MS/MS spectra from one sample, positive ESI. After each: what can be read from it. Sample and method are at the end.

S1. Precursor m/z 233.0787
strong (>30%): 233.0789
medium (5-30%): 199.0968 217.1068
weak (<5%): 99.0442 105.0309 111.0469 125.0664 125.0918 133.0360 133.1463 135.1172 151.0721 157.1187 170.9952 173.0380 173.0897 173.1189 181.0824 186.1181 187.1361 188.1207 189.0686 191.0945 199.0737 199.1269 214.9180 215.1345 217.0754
No confident formula. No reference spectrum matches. RT = 62 s

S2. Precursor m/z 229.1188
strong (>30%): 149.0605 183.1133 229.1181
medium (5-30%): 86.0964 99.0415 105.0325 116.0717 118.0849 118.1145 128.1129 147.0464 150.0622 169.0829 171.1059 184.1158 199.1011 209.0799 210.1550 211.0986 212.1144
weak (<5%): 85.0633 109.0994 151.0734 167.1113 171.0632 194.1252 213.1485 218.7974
Best ion formula, uncertain: C10H17N2O4+. Estimated probability 0.60. RT = 64 s.
Peaks: 86.0964 C5H12N+ | 105.0325 C7H5O+ | 116.0717 C5H10NO2+ | 118.0849 C5H12NO2+ | 149.0605 C9H9O2+ (loss of CH8N2O2) | 183.1133 C9H15N2O2+ (loss of CH2O2) | 229.1181 precursor
Ranked candidates for C10H16N2O4 [M+H]+: Pyroglutamylvaline, CC(C)C(NC(=O)C1CCC(=O)N1)C(=O)O (0.18) | other (0.82)

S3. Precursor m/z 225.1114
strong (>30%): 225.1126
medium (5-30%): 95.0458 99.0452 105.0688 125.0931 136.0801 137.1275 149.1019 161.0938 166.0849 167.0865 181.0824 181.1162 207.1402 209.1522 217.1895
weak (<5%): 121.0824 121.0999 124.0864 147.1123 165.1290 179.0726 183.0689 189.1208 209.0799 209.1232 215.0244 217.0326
Best ion formula, uncertain: C12H17O4+. A better scan would help confirm this. RT = 63 s

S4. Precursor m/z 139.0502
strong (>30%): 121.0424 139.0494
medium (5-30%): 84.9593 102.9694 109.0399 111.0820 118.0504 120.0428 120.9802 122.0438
Likely formula C6H6N2O2 ([M+H]+, ion C6H7N2O2+). RT = 58 s

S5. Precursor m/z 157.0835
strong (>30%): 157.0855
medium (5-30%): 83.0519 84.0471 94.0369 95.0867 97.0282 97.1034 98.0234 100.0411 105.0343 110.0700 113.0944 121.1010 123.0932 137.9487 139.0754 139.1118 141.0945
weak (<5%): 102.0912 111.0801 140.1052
Neutral losses: CO2 to 113.0944. Low-mass fragments fit 98.0234 C4H4NO2+. No confident formula. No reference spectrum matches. RT = 59 s

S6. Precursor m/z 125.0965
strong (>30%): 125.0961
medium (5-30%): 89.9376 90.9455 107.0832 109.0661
Best ion formula, uncertain: C8H13O+. A better scan would help confirm this. RT = 60 s

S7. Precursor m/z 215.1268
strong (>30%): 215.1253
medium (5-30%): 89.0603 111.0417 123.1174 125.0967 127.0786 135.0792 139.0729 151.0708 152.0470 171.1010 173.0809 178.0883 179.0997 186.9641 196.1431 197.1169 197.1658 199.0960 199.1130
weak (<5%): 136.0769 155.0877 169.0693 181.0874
Best ion formula, uncertain: C7H15N6O2+. This spectrum alone may not be enough to confirm it. RT = 64 s

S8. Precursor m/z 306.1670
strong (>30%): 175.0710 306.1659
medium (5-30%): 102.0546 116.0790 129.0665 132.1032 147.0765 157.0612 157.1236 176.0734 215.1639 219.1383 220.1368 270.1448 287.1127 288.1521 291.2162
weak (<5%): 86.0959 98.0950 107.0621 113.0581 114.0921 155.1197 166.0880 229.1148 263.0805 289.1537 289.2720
Best ion formula, uncertain: C12H24N3O6+. A better scan would help confirm this. Estimated probability 0.61. RT = 60 s.
Peaks: 86.0959 C5H12N+ | 102.0546 C4H8NO2+ | 114.0921 C6H12NO+ | 129.0665 C5H9N2O2+ | 147.0765 C5H11N2O3+ | 157.0612 C6H9N2O3+ | 175.0710 C6H11N2O4+ | 270.1448 C12H20N3O4+ (loss of 2 H2O) | 306.1659 precursor
Ranked candidates for C12H23N3O6 [M+H]+: Ser-Ser-Ile, CCC(C)C(NC(=O)C(CO)NC(=O)C(N)CO)C(=O)O (0.07) | Ser-Ser-Leu, CC(C)CC(NC(=O)C(CO)NC(=O)C(N)CO)C(=O)O (0.07) | Leu-Ser-Ser, CC(C)CC(N)C(=O)NC(CO)C(=O)NC(CO)C(=O)O (0.07) | other (0.79)

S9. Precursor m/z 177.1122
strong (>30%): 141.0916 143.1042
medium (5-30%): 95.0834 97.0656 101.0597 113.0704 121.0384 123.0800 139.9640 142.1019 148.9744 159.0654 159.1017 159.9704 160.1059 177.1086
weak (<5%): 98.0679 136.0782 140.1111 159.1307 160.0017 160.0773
Likely formula C8H16O4 ([M+H]+, ion C8H17O4+). A better scan would help confirm this. Estimated probability 0.87. RT = 65 s.
Peaks: 97.0656 C6H9O+ (loss of C2H8O3) | 101.0597 C5H9O2+ (loss of C3H8O2) | 123.0800 C8H11O+ (loss of 3 H2O) | 141.0916 C8H13O2+ (loss of 2 H2O) | 159.1017 C8H15O3+ (loss of H2O)
Ranked candidates for C8H16O4 [M+H]+: 2,3,5,6-tetramethyl-1,4-dioxane-2,5-diol, CC1OC(C)(O)C(C)OC1(C)O (0.10) | other (0.90)

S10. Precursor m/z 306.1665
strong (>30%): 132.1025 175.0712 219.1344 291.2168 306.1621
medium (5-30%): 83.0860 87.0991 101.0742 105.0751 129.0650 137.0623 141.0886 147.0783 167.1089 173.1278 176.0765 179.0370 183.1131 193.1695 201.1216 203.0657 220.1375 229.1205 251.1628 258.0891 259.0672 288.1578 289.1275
Likely formula C12H23N3O6 ([M+H]+, ion C12H24N3O6+). A better scan would help confirm this. Estimated probability 0.73. RT = 62 s.
Peaks: 83.0860 C6H11+ | 129.0650 C5H9N2O2+ | 132.1025 C6H14NO2+ | 147.0783 C8H9N3+• | 173.1278 C8H17N2O2+ | 175.0712 C6H11N2O4+ | 183.1131 C9H15N2O2+ | 201.1216 C9H17N2O3+ | 203.0657 C7H11N2O5+ | 219.1344 C9H19N2O4+ (loss of C3H5NO2) | 306.1621 precursor
Ranked candidates for C12H23N3O6 [M+H]+: Ser-Ser-Leu, CC(C)CC(NC(=O)C(CO)NC(=O)C(N)CO)C(=O)O (0.25) | Ser-Ser-Ile, CCC(C)C(NC(=O)C(CO)NC(=O)C(N)CO)C(=O)O (0.08) | other (0.67)

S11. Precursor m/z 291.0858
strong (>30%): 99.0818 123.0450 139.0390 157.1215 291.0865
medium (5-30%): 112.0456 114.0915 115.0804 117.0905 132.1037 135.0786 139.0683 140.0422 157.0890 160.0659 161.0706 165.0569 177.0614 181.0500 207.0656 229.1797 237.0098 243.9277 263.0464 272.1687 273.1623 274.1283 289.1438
Tentatively epicatechin, Oc1cc(O)c2c(c1)OC(c1ccc(O)c(O)c1)C(O)C2 or a related isomer (C15H14O6, [M+H]+). RT = 58 s

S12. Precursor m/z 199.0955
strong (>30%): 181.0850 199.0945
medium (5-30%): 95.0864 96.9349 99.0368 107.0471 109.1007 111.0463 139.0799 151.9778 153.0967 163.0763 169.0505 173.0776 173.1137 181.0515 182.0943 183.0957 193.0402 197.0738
Neutral losses: H2O to 181.0850. Candidate ion formulas, none certain: C10H15O4+ 0.85. Top candidate: [M+H]+ of C10H14O4. Under C10H15O4+: assigned ions: 181.0850 C10H13O3+, 169.0505 C8H9O4+, 163.0763 C10H11O2+, 109.1007 C8H13+, 95.0864 C7H11+. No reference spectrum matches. RT = 63 s

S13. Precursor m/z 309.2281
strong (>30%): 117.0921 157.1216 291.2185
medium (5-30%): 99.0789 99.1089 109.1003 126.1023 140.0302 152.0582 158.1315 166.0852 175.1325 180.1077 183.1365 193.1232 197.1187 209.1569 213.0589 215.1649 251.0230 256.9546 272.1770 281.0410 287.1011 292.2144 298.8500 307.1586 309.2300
Neutral losses: H2O to 291.2185. Candidate ion formulas, none certain: C15H33O6+ 0.66; C16H29N4O2+ 0.30. Top candidate: [M+H]+ of C15H32O6. Under C15H33O6+: fragment formulas: 291.2185 C15H31O5+, 215.1649 C12H23O3+, 193.1232 C12H17O2+, 175.1325 C9H19O3+, 157.1216 C9H17O2+, 117.0921 C6H13O2+, 109.1003 C8H13+. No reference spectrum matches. RT = 66 s

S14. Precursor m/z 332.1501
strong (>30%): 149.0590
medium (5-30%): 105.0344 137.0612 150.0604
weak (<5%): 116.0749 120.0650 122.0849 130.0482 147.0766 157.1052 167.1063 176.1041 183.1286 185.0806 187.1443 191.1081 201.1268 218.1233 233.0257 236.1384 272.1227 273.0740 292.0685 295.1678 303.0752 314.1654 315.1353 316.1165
[M+NH4]+ of C18H18O5, probably Diethylene glycol dibenzoate, O=C(OCCOCCOC(=O)c1ccccc1)c1ccccc1. A better scan would help confirm this. Estimated probability 0.73. RT = 58 s.
Peaks: 105.0344 C7H5O+ benzoyl | 149.0590 C9H9O2+ (piece *CCOC(=O)c1ccccc1)
Ranked candidates for C18H18O5 [M+NH4]+: Diethylene glycol dibenzoate, O=C(OCCOCCOC(=O)c1ccccc1)c1ccccc1 (0.73) | other (0.27)

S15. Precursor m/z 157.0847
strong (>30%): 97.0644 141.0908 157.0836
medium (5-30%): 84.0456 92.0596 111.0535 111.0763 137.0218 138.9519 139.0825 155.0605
Best ion formula, uncertain: C6H14NaO3+. A better scan would help confirm this. RT = 61 s

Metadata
Species named by the depositors: Homo sapiens
Instrument: maXis
Preparation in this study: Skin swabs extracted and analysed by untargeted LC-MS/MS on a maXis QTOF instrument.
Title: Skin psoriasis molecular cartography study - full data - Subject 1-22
